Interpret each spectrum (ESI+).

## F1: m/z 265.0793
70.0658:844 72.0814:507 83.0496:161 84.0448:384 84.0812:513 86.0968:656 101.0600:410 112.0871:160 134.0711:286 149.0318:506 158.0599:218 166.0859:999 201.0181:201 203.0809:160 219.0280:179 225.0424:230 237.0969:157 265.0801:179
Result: By mass alone: 134.0711 C7H8N3+, 112.0871 C5H10N3+, 101.0600 C5H9O2+, 86.0968 C5H12N+, 84.0812 C5H10N+, 84.0448 C4H6NO+, 83.0496 C5H7O+, 72.0814 C4H10N+, 70.0658 C4H8N+. Observed at 7.7 min.

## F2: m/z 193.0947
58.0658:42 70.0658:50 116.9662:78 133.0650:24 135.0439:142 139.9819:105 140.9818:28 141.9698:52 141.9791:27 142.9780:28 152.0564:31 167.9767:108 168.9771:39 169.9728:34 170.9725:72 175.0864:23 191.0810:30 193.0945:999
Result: By mass alone: 70.0658 C4H8N+, 58.0658 C3H8N+. Observed at 7.7 min.

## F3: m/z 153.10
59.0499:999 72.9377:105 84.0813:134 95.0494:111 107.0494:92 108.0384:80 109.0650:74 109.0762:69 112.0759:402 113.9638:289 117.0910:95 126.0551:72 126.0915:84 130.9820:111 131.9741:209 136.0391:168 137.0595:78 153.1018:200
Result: By mass alone: 109.0762 C6H9N2+, 84.0813 C5H10N+, 59.0499 C3H7O+. Observed at 7.7 min.

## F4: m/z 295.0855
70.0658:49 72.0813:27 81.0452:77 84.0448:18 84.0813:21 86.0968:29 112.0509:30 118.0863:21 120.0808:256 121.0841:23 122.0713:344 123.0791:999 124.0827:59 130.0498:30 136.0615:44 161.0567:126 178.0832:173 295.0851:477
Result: By mass alone: 122.0713 C6H8N3+, 120.0808 C8H10N+, 81.0452 C4H5N2+. Observed at 7.7 min.

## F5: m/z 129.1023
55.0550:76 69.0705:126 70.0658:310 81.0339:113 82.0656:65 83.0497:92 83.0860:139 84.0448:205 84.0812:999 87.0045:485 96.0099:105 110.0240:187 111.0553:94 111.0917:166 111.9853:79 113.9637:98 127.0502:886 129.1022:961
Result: By mass alone: 111.0917 C6H11N2+, 84.0812 C5H10N+, 84.0448 C4H6NO+, 83.0860 C6H11+, 83.0497 C5H7O+, 82.0656 C5H8N+, 70.0658 C4H8N+, 69.0705 C5H9+, 55.0550 C4H7+. Observed at 7.7 min.

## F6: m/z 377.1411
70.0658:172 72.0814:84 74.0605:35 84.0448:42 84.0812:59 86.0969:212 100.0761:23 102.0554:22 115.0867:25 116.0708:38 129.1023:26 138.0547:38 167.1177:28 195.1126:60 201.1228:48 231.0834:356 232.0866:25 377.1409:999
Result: By mass alone: 116.0708 C5H10NO2+, 115.0867 C5H11N2O+, 102.0554 C4H8NO2+, 100.0761 C5H10NO+, 86.0969 C5H12N+, 84.0812 C5H10N+, 84.0448 C4H6NO+, 74.0605 C3H8NO+, 72.0814 C4H10N+, 70.0658 C4H8N+. Observed at 7.7 min.

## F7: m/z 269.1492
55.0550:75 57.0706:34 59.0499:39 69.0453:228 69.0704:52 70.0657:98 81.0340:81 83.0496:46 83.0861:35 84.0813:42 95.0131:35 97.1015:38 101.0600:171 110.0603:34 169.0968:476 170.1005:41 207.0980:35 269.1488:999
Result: By mass alone: 110.0603 C6H8NO+, 101.0600 C5H9O2+, 97.1015 C7H13+, 95.0131 C5H3O2+, 84.0813 C5H10N+, 83.0861 C6H11+, 83.0496 C5H7O+, 81.0340 C5H5O+, 70.0657 C4H8N+, 69.0704 C5H9+, 69.0453 C3H5N2+, 59.0499 C3H7O+, 57.0706 C4H9+, 55.0550 C4H7+. Observed at 7.7 min.

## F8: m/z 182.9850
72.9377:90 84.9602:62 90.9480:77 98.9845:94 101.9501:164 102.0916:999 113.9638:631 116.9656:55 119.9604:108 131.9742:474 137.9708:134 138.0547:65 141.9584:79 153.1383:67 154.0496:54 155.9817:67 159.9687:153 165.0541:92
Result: Reads as inorganic or metal-containing ion. A better scan would help confirm this. Observed at 7.7 min.

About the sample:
Species: Nostoc punctiforme
Instrument: Q Exactive
Preparation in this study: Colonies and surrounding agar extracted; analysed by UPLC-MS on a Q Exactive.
Extract: colony and surrounding agar
Strain: ATCC 29133 (PCC 73102)
Medium: BG110 agar (no nitrogen)
Genotype: wild type
Project: Nostoc punctiforme ATCC 29133
Accession: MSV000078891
